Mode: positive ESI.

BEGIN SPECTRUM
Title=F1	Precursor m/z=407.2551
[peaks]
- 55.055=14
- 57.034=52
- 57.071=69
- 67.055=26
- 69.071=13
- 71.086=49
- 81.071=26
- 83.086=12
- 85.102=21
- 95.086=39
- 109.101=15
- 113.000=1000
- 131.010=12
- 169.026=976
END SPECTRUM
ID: Ion C20H40O6P+, likely [M+H]+ of C20H39O6P; structure open. Likely class: Glycerophospholipids. (p = 0.81). CE 27.5.
Ranked candidates: 0.16 CCCCCCCCCCCCCCCC(=O)OCC1COP(=O)(OC)O1 as [M+H]+ (in silico) | 0.09 CCCCCCCCCCCCCCCC(=O)OCC(O)COP(=O)(O)OC as [M+H-H2O]+ | 0.75 other
Annotated peaks: m/z 169.026 C4H10O5P+ | m/z 113.000 CH6O4P+ | m/z 71.086 C5H11+ | m/z 57.071 C4H9+ | m/z 57.034 C3H5O+

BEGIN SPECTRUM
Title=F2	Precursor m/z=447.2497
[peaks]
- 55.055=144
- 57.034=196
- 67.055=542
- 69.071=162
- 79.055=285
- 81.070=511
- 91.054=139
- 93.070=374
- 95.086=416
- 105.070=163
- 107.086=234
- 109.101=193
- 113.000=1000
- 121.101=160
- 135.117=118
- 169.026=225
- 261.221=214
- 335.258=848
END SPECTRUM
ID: Ion formula probably C22H40O7P+. (p = 0.54). CE 27.5.
Ranked candidates for C22H39O7P [M+H]+: 0.17 CCC=CCC=CCC=CCCCCCCCC(=O)OCC(O)COP(=O)(O)OC (in silico) | 0.83 other
Annotated peaks: m/z 335.258 C21H35O3+ (CH5O4P lost) | m/z 261.221 C18H29O+ (C4H11O6P lost) | m/z 169.026 C4H10O5P+ | m/z 135.117 C10H15+ | m/z 121.101 C9H13+ | m/z 113.000 CH6O4P+ | m/z 109.101 C8H13+ | m/z 107.086 C8H11+ | m/z 105.070 C8H9+ | m/z 95.086 C7H11+ | m/z 93.070 C7H9+ | m/z 91.054 C7H7+ | m/z 81.070 C6H9+ | m/z 79.055 C6H7+ | m/z 69.071 C5H9+ | m/z 67.055 C5H7+ | m/z 57.034 C3H5O+ | m/z 55.055 C4H7+

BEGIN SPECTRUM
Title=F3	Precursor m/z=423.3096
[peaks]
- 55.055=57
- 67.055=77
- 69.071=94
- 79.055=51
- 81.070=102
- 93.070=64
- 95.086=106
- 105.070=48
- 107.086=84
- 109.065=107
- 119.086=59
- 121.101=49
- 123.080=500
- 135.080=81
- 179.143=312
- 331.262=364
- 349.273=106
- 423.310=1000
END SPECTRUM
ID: Ion C25H43O5+, likely [M+H]+ of C25H42O5; structure open. (p = 0.83). CE 27.5.
Ranked candidates for C25H42O5 [M+H]+: 0.16 CCCCCc1oc(C=CCCCCCCCCC(=O)OCC(O)CO)c(C)c1C (in silico) | 0.84 other
Annotated peaks: m/z 423.310 C25H43O5+ (precursor) | m/z 349.273 C22H37O3+ (C3H6O2 lost) | m/z 179.143 C12H19O+ | m/z 135.080 C9H11O+ | m/z 123.080 C8H11O+ | m/z 121.101 C9H13+ | m/z 119.086 C9H11+ | m/z 109.065 C7H9O+ | m/z 107.086 C8H11+ | m/z 105.070 C8H9+ | m/z 95.086 C7H11+ | m/z 93.070 C7H9+ | m/z 81.070 C6H9+ | m/z 79.055 C6H7+ | m/z 69.071 C5H9+ | m/z 67.055 C5H7+ | m/z 55.055 C4H7+

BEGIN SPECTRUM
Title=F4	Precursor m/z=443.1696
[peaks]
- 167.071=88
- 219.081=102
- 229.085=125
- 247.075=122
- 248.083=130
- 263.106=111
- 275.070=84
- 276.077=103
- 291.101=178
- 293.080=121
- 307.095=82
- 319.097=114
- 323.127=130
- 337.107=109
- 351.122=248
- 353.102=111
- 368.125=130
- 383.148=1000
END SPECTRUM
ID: Ion C24H27O8+, likely [M+H]+ of C24H26O8; structure open. (p = 0.71). CE 27.5.
Annotated peaks: m/z 383.148 C22H23O6+ (C2H4O2 lost) | m/z 368.125 C21H20O6+• | m/z 353.102 C20H17O6+ (C4H10O2 lost) | m/z 351.122 C21H19O5+ (C3H8O3 lost) | m/z 337.107 C20H17O5+ (C4H10O3 lost) | m/z 293.080 C18H13O4+ (C6H14O4 lost) | m/z 263.106 C18H15O2+ (C6H12O6 lost) | m/z 248.083 C17H12O2+• | m/z 247.075 C17H11O2+ (C7H16O6 lost) | m/z 229.085 C14H13O3+ | m/z 219.081 C16H11O+ | m/z 167.071 C9H11O3+

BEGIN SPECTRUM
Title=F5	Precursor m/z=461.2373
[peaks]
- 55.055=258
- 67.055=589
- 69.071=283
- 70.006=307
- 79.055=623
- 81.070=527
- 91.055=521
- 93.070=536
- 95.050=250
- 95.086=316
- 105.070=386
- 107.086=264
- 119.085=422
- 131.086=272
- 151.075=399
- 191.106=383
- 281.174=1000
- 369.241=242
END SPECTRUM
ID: Ion C22H37O10+, likely [M+H]+ of C22H36O10; structure open. (p = 0.77). CE 27.5.
Annotated peaks: m/z 281.174 C16H25O4+ (C6H12O6 lost) | m/z 191.106 C12H15O2+ | m/z 151.075 C9H11O2+ | m/z 131.086 C10H11+ | m/z 119.085 C9H11+ | m/z 107.086 C8H11+ | m/z 105.070 C8H9+ | m/z 95.086 C7H11+ | m/z 95.050 C6H7O+ | m/z 93.070 C7H9+ | m/z 91.055 C7H7+ | m/z 81.070 C6H9+ | m/z 79.055 C6H7+ | m/z 69.071 C5H9+ | m/z 67.055 C5H7+ | m/z 55.055 C4H7+

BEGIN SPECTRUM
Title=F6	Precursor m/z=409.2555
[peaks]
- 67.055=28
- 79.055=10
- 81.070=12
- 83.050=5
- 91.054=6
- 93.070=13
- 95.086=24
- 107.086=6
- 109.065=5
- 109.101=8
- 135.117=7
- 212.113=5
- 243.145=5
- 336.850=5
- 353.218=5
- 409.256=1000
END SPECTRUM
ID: By mass alone: 135.117 C10H15+, 109.101 C8H13+, 109.065 C7H9O+, 107.086 C8H11+, 95.086 C7H11+, 93.070 C7H9+, 91.054 C7H7+, 83.050 C5H7O+, 81.070 C6H9+, 79.055 C6H7+. CE 27.5.

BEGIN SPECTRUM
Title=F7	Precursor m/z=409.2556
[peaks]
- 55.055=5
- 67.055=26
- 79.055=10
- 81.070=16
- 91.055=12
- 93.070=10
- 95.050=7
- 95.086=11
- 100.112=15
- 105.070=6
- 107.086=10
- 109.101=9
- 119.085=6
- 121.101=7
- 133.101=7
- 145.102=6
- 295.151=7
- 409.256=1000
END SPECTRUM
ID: Ion C21H38NaO6+, likely [M+Na]+ of C21H38O6; structure open. (p = 0.87). CE 27.5.
Annotated peaks: m/z 409.256 C21H38NaO6+ (precursor) | m/z 145.102 C11H13+ | m/z 133.101 C10H13+ | m/z 121.101 C9H13+ | m/z 119.085 C9H11+ | m/z 109.101 C8H13+ | m/z 107.086 C8H11+ | m/z 105.070 C8H9+ | m/z 95.086 C7H11+ | m/z 95.050 C6H7O+ | m/z 93.070 C7H9+ | m/z 91.055 C7H7+ | m/z 81.070 C6H9+ | m/z 79.055 C6H7+ | m/z 67.055 C5H7+ | m/z 55.055 C4H7+

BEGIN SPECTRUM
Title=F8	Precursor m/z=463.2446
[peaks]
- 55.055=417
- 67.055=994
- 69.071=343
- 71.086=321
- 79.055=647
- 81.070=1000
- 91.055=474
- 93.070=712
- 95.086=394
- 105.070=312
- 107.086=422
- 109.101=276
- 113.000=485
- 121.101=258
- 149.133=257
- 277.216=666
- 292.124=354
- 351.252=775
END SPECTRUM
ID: By mass alone: 149.133 C11H17+, 121.101 C9H13+, 109.101 C8H13+, 107.086 C8H11+, 105.070 C8H9+, 95.086 C7H11+, 93.070 C7H9+, 91.055 C7H7+, 81.070 C6H9+, 79.055 C6H7+. CE 27.5.

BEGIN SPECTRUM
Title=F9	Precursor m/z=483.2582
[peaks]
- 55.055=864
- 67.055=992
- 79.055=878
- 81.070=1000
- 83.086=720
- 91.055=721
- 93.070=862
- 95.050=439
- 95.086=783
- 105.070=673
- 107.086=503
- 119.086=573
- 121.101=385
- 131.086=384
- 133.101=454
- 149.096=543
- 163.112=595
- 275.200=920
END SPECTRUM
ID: Ion formula probably C25H39O9+. (p = 0.81). CE 27.5.
Annotated peaks: m/z 275.200 C18H27O2+ | m/z 163.112 C11H15O+ | m/z 149.096 C10H13O+ | m/z 133.101 C10H13+ | m/z 131.086 C10H11+ | m/z 121.101 C9H13+ | m/z 119.086 C9H11+ | m/z 107.086 C8H11+ | m/z 105.070 C8H9+ | m/z 95.086 C7H11+ | m/z 95.050 C6H7O+ | m/z 93.070 C7H9+ | m/z 91.055 C7H7+ | m/z 83.086 C6H11+ | m/z 81.070 C6H9+ | m/z 79.055 C6H7+ | m/z 67.055 C5H7+ | m/z 55.055 C4H7+

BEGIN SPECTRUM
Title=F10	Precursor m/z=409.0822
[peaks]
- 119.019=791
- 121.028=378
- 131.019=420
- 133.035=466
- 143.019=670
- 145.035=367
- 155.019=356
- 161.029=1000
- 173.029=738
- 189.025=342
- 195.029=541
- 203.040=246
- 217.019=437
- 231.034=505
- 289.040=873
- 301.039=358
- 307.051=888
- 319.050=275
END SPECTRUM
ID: Unassigned. CE 27.5.

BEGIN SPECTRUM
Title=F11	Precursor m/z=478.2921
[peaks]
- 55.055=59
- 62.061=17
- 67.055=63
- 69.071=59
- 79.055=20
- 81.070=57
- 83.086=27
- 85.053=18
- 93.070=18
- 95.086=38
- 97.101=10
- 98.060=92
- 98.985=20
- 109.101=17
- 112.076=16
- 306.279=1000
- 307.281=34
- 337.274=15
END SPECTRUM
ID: Ion formula C23H45NO7P+; adduct and structure open. CE 27.5.

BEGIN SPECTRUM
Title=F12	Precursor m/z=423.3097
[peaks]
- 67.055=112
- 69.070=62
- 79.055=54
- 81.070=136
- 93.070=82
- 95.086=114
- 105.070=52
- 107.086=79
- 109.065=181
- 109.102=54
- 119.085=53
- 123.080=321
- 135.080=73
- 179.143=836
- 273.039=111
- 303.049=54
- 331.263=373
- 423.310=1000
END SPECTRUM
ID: Ion C25H43O5+, likely [M+H]+ of C25H42O5; structure open. (p = 0.81). CE 27.5.
Ranked candidates for C25H42O5 [M+H]+: 0.16 CCCCCc1oc(C=CCCCCCCCCC(=O)OCC(O)CO)c(C)c1C (in silico) | 0.84 other
Annotated peaks: m/z 423.310 C25H43O5+ (precursor) | m/z 179.143 C12H19O+ | m/z 135.080 C9H11O+ | m/z 123.080 C8H11O+ | m/z 119.085 C9H11+ | m/z 109.102 C8H13+ | m/z 109.065 C7H9O+ | m/z 107.086 C8H11+ | m/z 105.070 C8H9+ | m/z 95.086 C7H11+ | m/z 93.070 C7H9+ | m/z 81.070 C6H9+ | m/z 79.055 C6H7+ | m/z 69.070 C5H9+ | m/z 67.055 C5H7+

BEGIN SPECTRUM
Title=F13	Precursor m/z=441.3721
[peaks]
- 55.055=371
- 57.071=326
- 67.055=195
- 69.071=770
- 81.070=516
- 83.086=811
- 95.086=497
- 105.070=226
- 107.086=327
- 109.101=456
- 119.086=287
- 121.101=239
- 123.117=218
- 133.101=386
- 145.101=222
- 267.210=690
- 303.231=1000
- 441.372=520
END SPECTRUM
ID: Ion C30H49O2+, likely [M+H]+ of C30H48O2; structure open. (p = 0.76). CE 27.5.
Annotated peaks: m/z 441.372 C30H49O2+ (precursor) | m/z 303.231 C20H31O2+ (C10H18 lost) | m/z 267.210 C20H27+ (C10H22O2 lost) | m/z 145.101 C11H13+ | m/z 133.101 C10H13+ | m/z 123.117 C9H15+ | m/z 121.101 C9H13+ | m/z 119.086 C9H11+ | m/z 109.101 C8H13+ | m/z 107.086 C8H11+ | m/z 105.070 C8H9+ | m/z 95.086 C7H11+ | m/z 83.086 C6H11+ | m/z 81.070 C6H9+ | m/z 69.071 C5H9+ | m/z 67.055 C5H7+ | m/z 57.071 C4H9+ | m/z 55.055 C4H7+

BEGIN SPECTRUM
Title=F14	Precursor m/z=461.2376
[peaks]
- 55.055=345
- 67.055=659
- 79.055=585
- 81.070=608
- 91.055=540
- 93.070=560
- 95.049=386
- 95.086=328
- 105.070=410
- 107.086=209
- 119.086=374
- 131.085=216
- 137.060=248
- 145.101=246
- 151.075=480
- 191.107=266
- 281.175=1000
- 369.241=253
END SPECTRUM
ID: Ion C22H37O10+, likely [M+H]+ of C22H36O10; structure open. (p = 0.76). CE 27.5.
Annotated peaks: m/z 281.175 C16H25O4+ (C6H12O6 lost) | m/z 191.107 C12H15O2+ | m/z 151.075 C9H11O2+ | m/z 145.101 C11H13+ | m/z 137.060 C8H9O2+ | m/z 131.085 C10H11+ | m/z 119.086 C9H11+ | m/z 107.086 C8H11+ | m/z 105.070 C8H9+ | m/z 95.086 C7H11+ | m/z 95.049 C6H7O+ | m/z 93.070 C7H9+ | m/z 91.055 C7H7+ | m/z 81.070 C6H9+ | m/z 79.055 C6H7+ | m/z 67.055 C5H7+ | m/z 55.055 C4H7+

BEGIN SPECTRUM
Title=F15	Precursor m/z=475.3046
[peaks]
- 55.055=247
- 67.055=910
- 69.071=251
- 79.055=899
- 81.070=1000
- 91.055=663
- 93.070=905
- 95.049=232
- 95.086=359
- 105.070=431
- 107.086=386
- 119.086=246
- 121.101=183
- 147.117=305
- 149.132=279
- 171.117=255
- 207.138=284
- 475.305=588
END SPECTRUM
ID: Ion formula probably C28H43O6+. (p = 0.59). CE 27.5.
Annotated peaks: m/z 475.305 C28H43O6+ (precursor) | m/z 207.138 C13H19O2+ | m/z 171.117 C13H15+ | m/z 149.132 C11H17+ | m/z 147.117 C11H15+ | m/z 121.101 C9H13+ | m/z 119.086 C9H11+ | m/z 107.086 C8H11+ | m/z 105.070 C8H9+ | m/z 95.086 C7H11+ | m/z 95.049 C6H7O+ | m/z 93.070 C7H9+ | m/z 91.055 C7H7+ | m/z 81.070 C6H9+ | m/z 79.055 C6H7+ | m/z 69.071 C5H9+ | m/z 67.055 C5H7+ | m/z 55.055 C4H7+

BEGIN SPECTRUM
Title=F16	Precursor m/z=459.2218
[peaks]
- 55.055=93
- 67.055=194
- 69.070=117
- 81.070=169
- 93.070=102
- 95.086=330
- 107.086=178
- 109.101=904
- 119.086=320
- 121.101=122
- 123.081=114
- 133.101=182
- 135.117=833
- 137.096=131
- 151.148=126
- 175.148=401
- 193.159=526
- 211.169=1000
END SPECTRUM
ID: Tentatively CC1=CC(=O)CC(C)(C)C1CCC(C)OC1OC(COC(=O)CC(=O)O)C(O)C(O)C1O or a related isomer (C22H34O10, [M+H]+). Likely class: Fatty Acyls. (p = 0.68). CE 27.5.
Ranked candidates for C22H34O10 [M+H]+: 0.68 CC1=CC(=O)CC(C)(C)C1CCC(C)OC1OC(COC(=O)CC(=O)O)C(O)C(O)C1O | 0.32 other
Annotated peaks: m/z 211.169 C13H23O2+ | m/z 193.159 C13H21O+ | m/z 175.148 C13H19+ | m/z 151.148 C11H19+ | m/z 137.096 C9H13O+ | m/z 135.117 C10H15+ | m/z 133.101 C10H13+ | m/z 123.081 C8H11O+ | m/z 121.101 C9H13+ | m/z 119.086 C9H11+ | m/z 109.101 C8H13+ | m/z 107.086 C8H11+ | m/z 95.086 C7H11+ | m/z 93.070 C7H9+ | m/z 81.070 C6H9+ | m/z 69.070 C5H9+ | m/z 67.055 C5H7+ | m/z 55.055 C4H7+

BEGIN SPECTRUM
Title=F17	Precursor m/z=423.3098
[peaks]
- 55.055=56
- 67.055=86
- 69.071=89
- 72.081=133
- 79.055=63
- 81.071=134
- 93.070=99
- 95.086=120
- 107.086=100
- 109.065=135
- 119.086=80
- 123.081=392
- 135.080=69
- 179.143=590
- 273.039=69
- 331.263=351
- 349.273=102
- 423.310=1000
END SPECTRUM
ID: Ion C25H43O5+, likely [M+H]+ of C25H42O5; structure open. (p = 0.82). CE 27.5.
Ranked candidates for C25H42O5 [M+H]+: 0.16 CCCCCc1oc(C=CCCCCCCCCC(=O)OCC(O)CO)c(C)c1C (in silico) | 0.84 other
Annotated peaks: m/z 423.310 C25H43O5+ (precursor) | m/z 331.263 C22H35O2+ (C3H8O3 lost) | m/z 179.143 C12H19O+ | m/z 135.080 C9H11O+ | m/z 123.081 C8H11O+ | m/z 119.086 C9H11+ | m/z 109.065 C7H9O+ | m/z 107.086 C8H11+ | m/z 95.086 C7H11+ | m/z 93.070 C7H9+ | m/z 81.071 C6H9+ | m/z 79.055 C6H7+ | m/z 69.071 C5H9+ | m/z 67.055 C5H7+ | m/z 55.055 C4H7+

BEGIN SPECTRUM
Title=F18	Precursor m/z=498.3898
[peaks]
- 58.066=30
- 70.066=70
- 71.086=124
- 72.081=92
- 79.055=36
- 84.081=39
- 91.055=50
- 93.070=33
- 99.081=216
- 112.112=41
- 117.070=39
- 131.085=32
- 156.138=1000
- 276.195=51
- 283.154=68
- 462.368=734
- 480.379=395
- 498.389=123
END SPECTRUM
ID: By mass alone: 156.138 C9H18NO+, 99.081 C6H11O+. CE 27.5.

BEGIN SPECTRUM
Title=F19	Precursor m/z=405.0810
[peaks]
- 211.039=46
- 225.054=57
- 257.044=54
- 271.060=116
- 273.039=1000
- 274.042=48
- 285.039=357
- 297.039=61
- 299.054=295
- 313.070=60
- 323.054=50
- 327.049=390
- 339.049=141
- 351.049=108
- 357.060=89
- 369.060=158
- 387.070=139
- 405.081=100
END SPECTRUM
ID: [M+H-H2O]+ of C19H18O11; probably Mangiferin, O=c1c2cc(O)c(O)cc2oc2cc(O)c(C3OC(CO)C(O)C(O)C3O)c(O)c12 or a near isomer. Likely class: Benzopyrans. (p = 0.73). CE 27.5.
Ranked candidates for C19H18O11 [M+H-H2O]+: 0.12 Mangiferin, O=c1c2cc(O)c(O)cc2oc2cc(O)c(C3OC(CO)C(O)C(O)C3O)c(O)c12 | 0.05 Isomangiferin, O=c1c2cc(O)c(O)cc2oc2c(C3OC(CO)C(O)C(O)C3O)c(O)cc(O)c12 | 0.83 other
Annotated peaks: m/z 405.081 C19H17O10+ (precursor) | m/z 387.070 C19H15O9+ (H2O lost) | m/z 369.060 C19H13O8+ (2 H2O lost) | m/z 357.060 C18H13O8+ (CH4O2 lost) | m/z 351.049 C19H11O7+ (3 H2O lost) | m/z 339.049 C18H11O7+ (CH6O3 lost) | m/z 327.049 C17H11O7+ (C2H6O3 lost) | m/z 297.039 C16H9O6+ (C3H8O4 lost) | m/z 285.039 C15H9O6+ (C4H8O4 lost) | m/z 273.039 C14H9O6+ (C5H8O4 lost) | m/z 271.060 C15H11O5+ (C4H6O5 lost) | m/z 257.044 C14H9O5+ (C5H8O5 lost) | m/z 225.054 C14H9O3+ (C5H8O7 lost) | m/z 211.039 C13H7O3+ (C6H10O7 lost)

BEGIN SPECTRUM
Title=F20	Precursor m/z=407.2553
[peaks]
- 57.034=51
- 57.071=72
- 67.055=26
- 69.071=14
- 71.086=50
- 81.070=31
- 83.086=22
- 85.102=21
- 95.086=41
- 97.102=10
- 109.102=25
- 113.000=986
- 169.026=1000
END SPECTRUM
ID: Ion C20H40O6P+, likely [M+H]+ of C20H39O6P; structure open. Likely class: Glycerophospholipids. (p = 0.81). CE 27.5.
Ranked candidates: 0.16 CCCCCCCCCCCCCCCC(=O)OCC1COP(=O)(OC)O1 as [M+H]+ (in silico) | 0.09 CCCCCCCCCCCCCCCC(=O)OCC(O)COP(=O)(O)OC as [M+H-H2O]+ | 0.75 other
Annotated peaks: m/z 169.026 C4H10O5P+ | m/z 113.000 CH6O4P+ | m/z 95.086 C7H11+ | m/z 71.086 C5H11+ | m/z 57.071 C4H9+ | m/z 57.034 C3H5O+

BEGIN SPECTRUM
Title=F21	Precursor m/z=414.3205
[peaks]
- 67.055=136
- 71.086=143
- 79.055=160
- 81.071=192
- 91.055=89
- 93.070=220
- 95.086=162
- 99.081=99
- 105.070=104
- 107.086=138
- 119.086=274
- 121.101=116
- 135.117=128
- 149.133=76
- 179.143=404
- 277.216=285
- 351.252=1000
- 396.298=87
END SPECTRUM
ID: Ion C23H44NO5+, likely [M+NH4]+ of C23H40O5; structure open. (p = 0.87). CE 27.5.
Annotated peaks: m/z 179.143 C12H19O+ | m/z 149.133 C11H17+ | m/z 135.117 C10H15+ | m/z 121.101 C9H13+ | m/z 119.086 C9H11+ | m/z 107.086 C8H11+ | m/z 105.070 C8H9+ | m/z 99.081 C6H11O+ | m/z 95.086 C7H11+ | m/z 93.070 C7H9+ | m/z 91.055 C7H7+ | m/z 81.071 C6H9+ | m/z 79.055 C6H7+ | m/z 71.086 C5H11+ | m/z 67.055 C5H7+

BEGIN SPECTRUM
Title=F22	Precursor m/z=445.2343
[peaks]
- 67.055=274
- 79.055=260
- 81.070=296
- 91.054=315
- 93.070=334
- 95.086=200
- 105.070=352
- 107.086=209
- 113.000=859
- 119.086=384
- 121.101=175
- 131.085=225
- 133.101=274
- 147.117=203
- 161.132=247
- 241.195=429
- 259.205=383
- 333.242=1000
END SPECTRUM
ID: Ion C22H38O7P+, likely [M+H]+ of C22H37O7P; structure open. (p = 0.84). CE 27.5.
Ranked candidates for C22H37O7P [M+H]+: 0.08 CCC=CCC=CCC=CCC=CCCCCC(=O)OCC(O)COP(=O)(O)OC (in silico) | 0.03 CCC=CCC=CCC=CCC=CCCCCC(=O)OC(CO)COP(=O)(O)OC (in silico) | 0.89 other
Annotated peaks: m/z 333.242 C21H33O3+ (CH5O4P lost) | m/z 259.205 C18H27O+ (C4H11O6P lost) | m/z 241.195 C18H25+ | m/z 161.132 C12H17+ | m/z 147.117 C11H15+ | m/z 133.101 C10H13+ | m/z 131.085 C10H11+ | m/z 121.101 C9H13+ | m/z 119.086 C9H11+ | m/z 113.000 CH6O4P+ | m/z 107.086 C8H11+ | m/z 105.070 C8H9+ | m/z 95.086 C7H11+ | m/z 93.070 C7H9+ | m/z 91.054 C7H7+ | m/z 81.070 C6H9+ | m/z 79.055 C6H7+ | m/z 67.055 C5H7+

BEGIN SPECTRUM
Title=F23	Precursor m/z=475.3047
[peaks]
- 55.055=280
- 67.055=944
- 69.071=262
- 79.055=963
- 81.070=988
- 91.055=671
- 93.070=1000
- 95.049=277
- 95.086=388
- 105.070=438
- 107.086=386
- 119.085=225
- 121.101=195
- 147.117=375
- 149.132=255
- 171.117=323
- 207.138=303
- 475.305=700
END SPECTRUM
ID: Ion formula probably C28H43O6+. (p = 0.59). CE 27.5.
Annotated peaks: m/z 475.305 C28H43O6+ (precursor) | m/z 207.138 C13H19O2+ | m/z 171.117 C13H15+ | m/z 149.132 C11H17+ | m/z 147.117 C11H15+ | m/z 121.101 C9H13+ | m/z 119.085 C9H11+ | m/z 107.086 C8H11+ | m/z 105.070 C8H9+ | m/z 95.086 C7H11+ | m/z 95.049 C6H7O+ | m/z 93.070 C7H9+ | m/z 91.055 C7H7+ | m/z 81.070 C6H9+ | m/z 79.055 C6H7+ | m/z 69.071 C5H9+ | m/z 67.055 C5H7+ | m/z 55.055 C4H7+

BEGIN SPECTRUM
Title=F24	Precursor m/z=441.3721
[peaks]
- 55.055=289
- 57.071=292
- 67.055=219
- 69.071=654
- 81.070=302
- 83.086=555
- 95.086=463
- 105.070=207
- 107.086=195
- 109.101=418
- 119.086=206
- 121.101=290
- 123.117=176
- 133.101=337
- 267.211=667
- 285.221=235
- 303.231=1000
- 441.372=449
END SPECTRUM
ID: Ion C30H49O2+, likely [M+H]+ of C30H48O2; structure open. (p = 0.76). CE 27.5.
Annotated peaks: m/z 441.372 C30H49O2+ (precursor) | m/z 303.231 C20H31O2+ (C10H18 lost) | m/z 267.211 C20H27+ (C10H22O2 lost) | m/z 133.101 C10H13+ | m/z 123.117 C9H15+ | m/z 121.101 C9H13+ | m/z 119.086 C9H11+ | m/z 109.101 C8H13+ | m/z 107.086 C8H11+ | m/z 105.070 C8H9+ | m/z 95.086 C7H11+ | m/z 83.086 C6H11+ | m/z 81.070 C6H9+ | m/z 69.071 C5H9+ | m/z 67.055 C5H7+ | m/z 57.071 C4H9+ | m/z 55.055 C4H7+

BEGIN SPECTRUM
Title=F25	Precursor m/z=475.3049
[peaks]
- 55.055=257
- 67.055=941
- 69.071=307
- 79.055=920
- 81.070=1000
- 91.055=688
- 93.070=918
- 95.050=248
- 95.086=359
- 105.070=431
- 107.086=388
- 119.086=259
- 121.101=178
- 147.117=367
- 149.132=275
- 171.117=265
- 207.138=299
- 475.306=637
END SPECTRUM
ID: Ion formula probably C28H43O6+. (p = 0.59). CE 27.5.
Annotated peaks: m/z 475.306 C28H43O6+ (precursor) | m/z 207.138 C13H19O2+ | m/z 171.117 C13H15+ | m/z 149.132 C11H17+ | m/z 147.117 C11H15+ | m/z 121.101 C9H13+ | m/z 119.086 C9H11+ | m/z 107.086 C8H11+ | m/z 105.070 C8H9+ | m/z 95.086 C7H11+ | m/z 95.050 C6H7O+ | m/z 93.070 C7H9+ | m/z 91.055 C7H7+ | m/z 81.070 C6H9+ | m/z 79.055 C6H7+ | m/z 69.071 C5H9+ | m/z 67.055 C5H7+ | m/z 55.055 C4H7+

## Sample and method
Source given for the study: Bombax ceiba
Mass spectrometer: Q Exactive
Dataset: Reference metabolome of Bombax ceiba, several tissues, redundant spectra removed
